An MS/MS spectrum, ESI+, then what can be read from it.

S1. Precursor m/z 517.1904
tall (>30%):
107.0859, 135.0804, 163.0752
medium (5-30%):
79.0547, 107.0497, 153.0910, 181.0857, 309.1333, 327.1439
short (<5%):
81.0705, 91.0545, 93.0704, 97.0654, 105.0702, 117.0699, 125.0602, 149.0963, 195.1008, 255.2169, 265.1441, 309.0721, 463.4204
Ion formula probably C23H33O13+. Eluted at 4.7 min.
Peaks: 79.0547 C6H7+; 91.0545 C7H7+; 105.0702 C8H9+; 107.0497 C7H7O+; 107.0859 C8H11+; 135.0804 C9H11O+; 153.0910 C9H13O2+; 163.0752 C10H11O2+; 181.0857 C10H13O3+; 309.1333 C16H21O6+; 327.1439 C16H23O7+ (C7H10O6 lost)

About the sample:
Organism: Stachytarpheta cayennensis
MS platform: Q Exactive
Preparation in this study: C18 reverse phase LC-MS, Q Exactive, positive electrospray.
Extract: methanol-water (4:1)
Latitude and longitude as deposited: 21.64 N, 158.06 W
Material: plant
Method: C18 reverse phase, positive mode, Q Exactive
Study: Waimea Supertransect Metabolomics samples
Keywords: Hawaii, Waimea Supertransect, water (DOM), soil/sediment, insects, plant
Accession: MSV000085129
